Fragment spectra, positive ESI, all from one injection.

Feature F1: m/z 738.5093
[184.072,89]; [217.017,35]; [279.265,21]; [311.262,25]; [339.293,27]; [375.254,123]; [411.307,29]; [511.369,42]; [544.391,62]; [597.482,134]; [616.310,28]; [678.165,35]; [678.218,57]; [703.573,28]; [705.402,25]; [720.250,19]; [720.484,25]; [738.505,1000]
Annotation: Tentative composition C41H73NO8P+. Likely class: Glycerophospholipids. Retention time: 296 s.
Fragment ions: m/z 311.262 C22H33N+•; m/z 339.293 C24H37N+•; m/z 375.254 C23H35O4+; m/z 511.369 C32H49NO4+•; m/z 544.391 C33H55NO3P+; m/z 738.505 C41H73NO8P+ (precursor)

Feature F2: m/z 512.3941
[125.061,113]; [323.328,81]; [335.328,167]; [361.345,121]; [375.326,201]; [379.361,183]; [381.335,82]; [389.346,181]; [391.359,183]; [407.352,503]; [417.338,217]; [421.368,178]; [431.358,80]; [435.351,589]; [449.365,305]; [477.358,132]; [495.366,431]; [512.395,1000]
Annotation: Ion C29H54NO6+, likely [M+NH4]+ of C29H50O6; structure open. Retention time: 299 s.
Fragment ions: m/z 361.345 C25H45O+; m/z 375.326 C25H43O2+; m/z 381.335 C24H45O3+; m/z 391.359 C26H47O2+; m/z 407.352 C26H47O3+; m/z 417.338 C27H45O3+ (C2H9NO3 lost); m/z 421.368 C27H49O3+ (C2H5NO3 lost); m/z 449.365 C28H49O4+ (CH5NO2 lost); m/z 477.358 C29H49O5+ (H2O + NH3 lost); m/z 495.366 C29H51O6+ (NH3 lost); m/z 512.395 C29H54NO6+ (precursor)

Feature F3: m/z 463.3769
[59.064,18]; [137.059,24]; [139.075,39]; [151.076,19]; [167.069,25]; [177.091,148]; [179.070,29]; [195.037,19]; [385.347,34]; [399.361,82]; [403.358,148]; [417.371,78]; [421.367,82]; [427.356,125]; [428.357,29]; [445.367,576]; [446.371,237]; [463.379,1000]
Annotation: Ion C29H51O4+, likely [M+H]+ of C29H50O4; structure open. Retention time: 316 s.
Fragment ions: m/z 137.059 C8H9O2+; m/z 139.075 C8H11O2+; m/z 177.091 C11H13O2+; m/z 179.070 C10H11O3+; m/z 385.347 C27H45O+ (C2H6O3 lost); m/z 399.361 C28H47O+ (CH2O2 + H2O lost); m/z 403.358 C27H47O2+ (C2H4O2 lost); m/z 417.371 C28H49O2+ (CH2O2 lost); m/z 421.367 C27H49O3+ (C2H2O lost); m/z 427.356 C29H47O2+ (2 H2O lost); m/z 445.367 C29H49O3+ (H2O lost); m/z 463.379 C29H51O4+ (precursor)
Structure candidates for C29H50O4 [M+H]+, most likely first: CC1=C(C)C(=O)C2(CCC(C)(O)CCCC(C)CCCC(C)CCCC(C)C)OC2(C)C1=O, p=12%; Alpha-Tocospiro A, CC(=O)C1(O)C(C)=C(C)C(=O)C12CCC(C)(CCCC(C)CCCC(C)CCCC(C)C)O2, p=11%; CC1=C(CCC(C)(O)CCCC(C)CCCC(C)CCCC(C)C)C(=O)C2(C)OC2(C)C1=O, p=11%; CC(=O)C12OC(C)(CCCC(C)CCCC(C)CCCC(C)C)CCC1(O)C(=O)C(C)=C2C, p=5%; CC1=C2CCC(C)(CCCC(C)CCCC(C)CCCC(C)C)OC23OC3(C)C(C)(O)C1=O, p=3%; other, p=58%

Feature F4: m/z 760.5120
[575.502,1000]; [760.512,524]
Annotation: Tentative composition C40H75NO10P+. Retention time: 319 s.
Fragment ions: m/z 575.502 C37H67O4+; m/z 760.512 C40H75NO10P+ (precursor)

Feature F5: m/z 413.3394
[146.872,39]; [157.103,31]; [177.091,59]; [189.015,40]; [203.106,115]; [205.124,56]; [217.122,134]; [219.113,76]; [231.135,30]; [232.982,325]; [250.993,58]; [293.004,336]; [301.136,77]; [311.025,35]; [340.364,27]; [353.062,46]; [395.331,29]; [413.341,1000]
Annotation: Tentative composition C28H45O2+. Another ion of the same compound would help confirm this. Retention time: 319 s.

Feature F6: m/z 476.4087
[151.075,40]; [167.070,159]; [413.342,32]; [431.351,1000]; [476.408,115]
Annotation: Formula candidates: C30H54NO3+ (80% of fragment height). The first would be C30H53NO3 as [M+H]+. Under C30H54NO3+: fragment formulas: 431.351 C28H47O3+, 167.070 C9H11O3+. Neutral losses: C2H7N to 431.351. Retention time: 320 s.

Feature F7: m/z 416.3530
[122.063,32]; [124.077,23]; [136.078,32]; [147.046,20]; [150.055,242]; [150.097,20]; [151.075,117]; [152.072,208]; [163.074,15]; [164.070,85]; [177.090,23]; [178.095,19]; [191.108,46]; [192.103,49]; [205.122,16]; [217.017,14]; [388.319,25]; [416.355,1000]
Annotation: Tentative composition C27H46NO2+. Retention time: 329 s.
Fragment ions: m/z 150.055 C8H8NO2+; m/z 151.075 C9H11O2+; m/z 152.072 C8H10NO2+; m/z 164.070 C9H10NO2+; m/z 192.103 C11H14NO2+; m/z 205.122 C13H17O2+; m/z 416.355 C27H46NO2+ (precursor)

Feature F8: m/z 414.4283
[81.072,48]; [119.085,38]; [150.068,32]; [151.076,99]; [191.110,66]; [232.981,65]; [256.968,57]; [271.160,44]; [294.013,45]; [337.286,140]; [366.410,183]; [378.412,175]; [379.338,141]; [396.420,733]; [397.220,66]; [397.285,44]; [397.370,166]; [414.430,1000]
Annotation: Formula candidates: C26H56NO2+ (46% of fragment height). The first would be C26H55NO2 as [M+H]+. Under C26H56NO2+: peaks explained: 396.420 C26H54NO+, 378.412 C26H52N+, 366.410 C25H52N+. Retention time: 334 s.

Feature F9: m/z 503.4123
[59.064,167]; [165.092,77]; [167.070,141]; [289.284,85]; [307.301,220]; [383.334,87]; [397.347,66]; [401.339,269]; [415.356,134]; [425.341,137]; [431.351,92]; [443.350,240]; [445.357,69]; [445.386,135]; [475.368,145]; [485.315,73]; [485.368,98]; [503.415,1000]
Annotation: Low-mass fragments fit 165.092 C10H13O2+. Retention time: 335 s.

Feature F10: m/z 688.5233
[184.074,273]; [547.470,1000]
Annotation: Likely the lipid PC O-30:2 (C38H74NO7P, [M+H]+). Retention time: 338 s.
Fragment ions: m/z 184.074 C5H15NO4P+; m/z 547.470 C35H63O4+

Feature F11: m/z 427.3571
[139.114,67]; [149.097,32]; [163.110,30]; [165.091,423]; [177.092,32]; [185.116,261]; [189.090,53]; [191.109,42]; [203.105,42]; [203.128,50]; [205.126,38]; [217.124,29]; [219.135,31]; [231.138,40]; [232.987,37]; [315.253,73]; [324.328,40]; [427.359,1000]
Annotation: Tentative composition C29H47O2+. The call may need more than this one scan. Retention time: 340 s.

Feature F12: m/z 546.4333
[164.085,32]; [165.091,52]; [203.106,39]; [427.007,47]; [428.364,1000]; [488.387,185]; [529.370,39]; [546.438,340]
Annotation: Formula candidates: C37H56NO2+ (56% of fragment height). Retention time: 350 s.

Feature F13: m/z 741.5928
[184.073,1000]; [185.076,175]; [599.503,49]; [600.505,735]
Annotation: Tentative composition C42H82N2O6P+. Retention time: 358 s.
Fragment ions: m/z 184.073 C5H15NO4P+

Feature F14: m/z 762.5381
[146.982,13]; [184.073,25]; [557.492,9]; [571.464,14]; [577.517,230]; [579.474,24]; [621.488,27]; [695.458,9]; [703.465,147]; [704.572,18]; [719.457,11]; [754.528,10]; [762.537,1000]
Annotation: Tentative composition C42H78NNaO7P+. Another ion of the same compound would help confirm this. Retention time: 358 s.
Fragment ions: m/z 146.982 C2H5NaO4P+; m/z 703.465 C39H69NaO7P+ (C3H9N lost); m/z 762.537 C42H78NNaO7P+ (precursor)

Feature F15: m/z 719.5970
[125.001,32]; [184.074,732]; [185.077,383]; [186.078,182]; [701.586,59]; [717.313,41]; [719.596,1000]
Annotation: Likely the lipid SM 35:1;O2 (C40H81N2O6P, [M+H]+). What was isolated is the M+2 isotope of that ion. Retention time: 363 s.

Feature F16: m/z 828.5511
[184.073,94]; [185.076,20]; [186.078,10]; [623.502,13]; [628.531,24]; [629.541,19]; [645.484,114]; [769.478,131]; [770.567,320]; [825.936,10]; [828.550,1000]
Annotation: Ion formula C46H80NNaO8P+; adduct and structure open. Likely class: Glycerophospholipids. Retention time: 364 s.
Fragment ions: m/z 769.478 C43H71NaO8P+ (C3H9N lost); m/z 828.550 C46H80NNaO8P+ (precursor)

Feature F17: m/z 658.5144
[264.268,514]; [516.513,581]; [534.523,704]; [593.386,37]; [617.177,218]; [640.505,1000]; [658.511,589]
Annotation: Formula candidates: C39H68N3O5+ (70% of fragment height). The first would be C39H67N3O5 as [M+H]+. Under C39H68N3O5+: fragments: 640.505 C39H66N3O4+, 264.268 C18H34N+. Neutral losses: H2O to 640.505. Retention time: 365 s.

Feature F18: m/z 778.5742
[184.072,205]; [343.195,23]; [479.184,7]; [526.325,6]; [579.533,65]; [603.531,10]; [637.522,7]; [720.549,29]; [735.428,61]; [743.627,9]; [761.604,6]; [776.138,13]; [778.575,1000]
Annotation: Tentative composition C45H81NO7P+. The call may need more than this one scan. Retention time: 376 s.
Fragment ions: m/z 184.072 C9H12O4+•; m/z 343.195 C24H25NO+•; m/z 579.533 C37H71O4+; m/z 720.549 C43H77O6P+•; m/z 778.575 C45H81NO7P+ (precursor)

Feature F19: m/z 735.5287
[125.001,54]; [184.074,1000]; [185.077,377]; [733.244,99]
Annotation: Formula candidates: C38H76N2O9P+ (83% of fragment height). Retention time: 389 s.

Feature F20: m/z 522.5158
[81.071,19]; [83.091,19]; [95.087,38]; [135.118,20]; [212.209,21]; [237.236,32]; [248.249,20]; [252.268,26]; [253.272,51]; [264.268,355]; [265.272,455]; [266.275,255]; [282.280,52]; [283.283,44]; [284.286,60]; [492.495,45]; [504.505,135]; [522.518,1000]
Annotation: Tentative composition C34H66NO2+. What was isolated is the M+2 isotope of that ion. Retention time: 406 s.

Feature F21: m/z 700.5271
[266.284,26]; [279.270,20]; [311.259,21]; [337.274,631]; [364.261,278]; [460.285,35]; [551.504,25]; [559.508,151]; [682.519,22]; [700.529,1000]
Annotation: A weak lead: PE O-34:3, C39H74NO7P, [M+H]+. Retention time: 406 s.
Fragment ions: m/z 266.284 C18H36N+; m/z 337.274 C21H37O3+; m/z 364.261 C18H39NO4P+; m/z 460.285 C23H43NO6P+; m/z 559.508 C37H67O3+; m/z 700.529 C39H75NO7P+ (precursor)

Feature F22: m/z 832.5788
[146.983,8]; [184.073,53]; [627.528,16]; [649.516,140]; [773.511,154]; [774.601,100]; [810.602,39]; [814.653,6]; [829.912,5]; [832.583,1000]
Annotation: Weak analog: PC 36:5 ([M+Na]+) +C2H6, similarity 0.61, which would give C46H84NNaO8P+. Retention time: 407 s.

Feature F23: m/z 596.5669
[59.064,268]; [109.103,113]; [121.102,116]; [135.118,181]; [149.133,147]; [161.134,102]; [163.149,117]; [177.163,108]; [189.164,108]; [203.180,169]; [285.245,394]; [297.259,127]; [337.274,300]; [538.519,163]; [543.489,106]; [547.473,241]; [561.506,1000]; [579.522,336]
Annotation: Low-mass fragments fit 163.149 C12H19+, 149.133 C11H17+, 121.102 C9H13+. Retention time: 416 s.

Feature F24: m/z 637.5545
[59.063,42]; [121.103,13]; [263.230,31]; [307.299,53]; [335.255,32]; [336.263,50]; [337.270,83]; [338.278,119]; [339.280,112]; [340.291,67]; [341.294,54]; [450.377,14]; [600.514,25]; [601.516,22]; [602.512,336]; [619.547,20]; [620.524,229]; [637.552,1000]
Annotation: Tentative composition C38H73N2O5+. Retention time: 436 s.
Fragment ions: m/z 307.299 C21H39O+; m/z 335.255 C16H35N2O5+; m/z 337.270 C16H37N2O5+; m/z 339.280 C23H35N2+; m/z 341.294 C23H37N2+; m/z 602.512 C38H68NO4+ (H2O + NH3 lost); m/z 620.524 C38H70NO5+ (NH3 lost); m/z 637.552 C38H73N2O5+ (precursor)
Structure candidates for C38H69NO5 [M+NH4]+, most likely first: CCCCCC=CCC=CCCCCCCCC(=O)OC(CO)COC(=O)CCCCCCCC=CCCCCCCCN (in silico), p=7%; CCCCCC=CCC=CCCCCCCCC(=O)OC(CCCCCCCCC)CCCCCCCC(=O)NCC(=O)O, p=6%; other, p=87%

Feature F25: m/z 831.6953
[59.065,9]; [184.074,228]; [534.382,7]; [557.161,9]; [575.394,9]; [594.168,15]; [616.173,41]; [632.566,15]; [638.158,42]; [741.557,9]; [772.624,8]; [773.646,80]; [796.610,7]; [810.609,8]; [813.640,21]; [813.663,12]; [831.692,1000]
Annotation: Likely the lipid SM 42:1;O3 (C47H95N2O7P, [M+H]+). Retention time: 443 s.
Fragment ions: m/z 184.074 C5H15NO4P+; m/z 773.646 C45H90O7P+ (C2H6N2 lost); m/z 831.692 C47H96N2O7P+ (precursor)

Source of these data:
Source: Homo sapiens
Study design: Lipidomics of subcutaneous white adipose tissue biopsies from patients carrying different hormone-sensitive lipase (HSL) variants. The design compares wild type, heterozygous and knockout HSL carriers.
Material: white subcutaneous adipose tissue
Method: QTOF positive mode
Dataset: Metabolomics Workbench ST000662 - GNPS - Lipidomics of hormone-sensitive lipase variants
Tags: Metabolomics Workbench, ST000662, MS analysis
